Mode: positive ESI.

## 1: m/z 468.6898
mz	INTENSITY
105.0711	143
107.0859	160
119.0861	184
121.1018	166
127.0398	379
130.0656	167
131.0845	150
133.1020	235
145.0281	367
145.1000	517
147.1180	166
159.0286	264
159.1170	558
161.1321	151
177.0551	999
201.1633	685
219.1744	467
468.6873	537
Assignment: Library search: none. No formula scored well. By mass alone: 161.1321 C12H17+, 159.1170 C12H15+, 133.1020 C10H13+, 130.0656 C9H8N+, 127.0398 C6H7O3+, 121.1018 C9H13+, 119.0861 C9H11+, 107.0859 C8H11+. RT 4.3 min.

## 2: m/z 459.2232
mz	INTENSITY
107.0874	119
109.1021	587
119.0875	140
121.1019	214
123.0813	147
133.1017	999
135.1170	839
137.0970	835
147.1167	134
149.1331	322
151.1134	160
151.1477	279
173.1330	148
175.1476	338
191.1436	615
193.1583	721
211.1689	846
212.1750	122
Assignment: [M+H]+ of C22H34O10; a weak lead is CC1=CC(=O)CC(C)(C)C1CCC(C)OC1OC(COC(=O)CC(=O)O)C(O)C(O)C1O or something close to it. Likely class: Fatty Acyls. (p = 0.65). RT 4.4 min.
Candidates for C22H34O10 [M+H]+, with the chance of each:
CC1=CC(=O)CC(C)(C)C1CCC(C)OC1OC(COC(=O)CC(=O)O)C(O)C(O)C1O 0.65
not listed 0.35
Peaks:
211.1689 C13H23O2+
193.1583 C13H21O+
191.1436 C13H19O+
175.1476 C13H19+
173.1330 C13H17+
151.1477 C11H19+
149.1331 C11H17+
147.1167 C11H15+
137.0970 C9H13O+
135.1170 C10H15+
133.1017 C10H13+
123.0813 C8H11O+
121.1019 C9H13+
109.1021 C8H13+

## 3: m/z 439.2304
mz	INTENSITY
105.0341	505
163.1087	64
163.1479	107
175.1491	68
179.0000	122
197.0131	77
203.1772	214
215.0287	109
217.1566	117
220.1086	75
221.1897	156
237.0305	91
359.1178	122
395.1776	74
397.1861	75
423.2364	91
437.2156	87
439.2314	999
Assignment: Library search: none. No formula scored well. By mass alone: 163.1479 C12H19+. RT 4.4 min.

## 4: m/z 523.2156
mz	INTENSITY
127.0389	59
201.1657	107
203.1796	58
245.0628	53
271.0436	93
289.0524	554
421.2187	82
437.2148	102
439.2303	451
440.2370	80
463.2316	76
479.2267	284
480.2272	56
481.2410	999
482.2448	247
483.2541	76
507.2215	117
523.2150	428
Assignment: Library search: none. No formula scored well. Precursor loses CO2 to 479.2267, C3H2O3 to 437.2148. By mass alone: 127.0389 C6H7O3+. RT 4.5 min.

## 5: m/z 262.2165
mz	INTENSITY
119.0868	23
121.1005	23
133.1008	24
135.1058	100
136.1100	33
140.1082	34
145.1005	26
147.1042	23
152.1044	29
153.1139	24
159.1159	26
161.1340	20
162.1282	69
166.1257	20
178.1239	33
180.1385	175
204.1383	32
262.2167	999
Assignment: Best ion formula, uncertain: C17H28NO+. This scan alone may not settle the call. RT 4.6 min.

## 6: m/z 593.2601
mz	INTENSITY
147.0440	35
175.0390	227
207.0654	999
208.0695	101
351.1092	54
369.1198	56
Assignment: Best ion formula, uncertain: C30H41O12+. (p = 0.84). RT 4.6 min.
Peaks:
369.1198 C17H21O9+
351.1092 C17H19O8+
207.0654 C11H11O4+
175.0390 C10H7O3+

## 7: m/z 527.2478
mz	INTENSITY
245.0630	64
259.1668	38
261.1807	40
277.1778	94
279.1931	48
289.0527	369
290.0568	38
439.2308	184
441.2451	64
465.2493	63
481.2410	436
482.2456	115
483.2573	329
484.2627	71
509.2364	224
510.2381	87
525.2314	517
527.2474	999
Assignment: Likely formula C24H40O11 ([M+Na]+, ion C24H40NaO11+). (p = 0.92). RT 4.7 min.
Peaks:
527.2474 C24H40NaO11+ (precursor)
509.2364 C24H38NaO10+ (loss of H2O)
483.2573 C23H40NaO9+ (loss of CO2)
481.2410 C23H38NaO9+ (loss of CH2O2)
441.2451 C21H38NaO8+ (loss of C3H2O3)
439.2308 C21H36NaO8+ (loss of C3H4O3)
289.0527 C9H14NaO9+
279.1931 C15H28NaO3+
277.1778 C15H26NaO3+
259.1668 C15H24NaO2+
245.0630 C8H14NaO7+

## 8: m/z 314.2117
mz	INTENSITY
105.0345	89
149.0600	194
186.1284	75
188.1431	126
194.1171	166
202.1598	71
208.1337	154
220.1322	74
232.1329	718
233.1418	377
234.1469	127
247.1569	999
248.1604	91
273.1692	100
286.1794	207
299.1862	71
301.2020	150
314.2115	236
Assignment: Best ion formula, uncertain: C20H28NO2+. (p = 0.61). RT 4.7 min.
Peaks:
314.2115 C20H28NO2+ (precursor)
286.1794 C18H24NO2+ (loss of C2H4)
247.1569 C15H21NO2+•
233.1418 C14H19NO2+•
232.1329 C14H18NO2+ (loss of C6H10)
208.1337 C12H18NO2+
202.1598 C14H20N+
194.1171 C11H16NO2+
188.1431 C13H18N+
186.1284 C13H16N+
149.0600 C9H9O2+
105.0345 C7H5O+

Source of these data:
Source given for the study: food metagenome
Mass spectrometer: maXis
Preparation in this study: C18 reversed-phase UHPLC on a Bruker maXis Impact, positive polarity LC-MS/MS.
Sample metadata: material: shishito pepper; method: maXis Impact C18 RP-UHPLC positive mode; setting: food
Title: GFOP CMI workshop test data
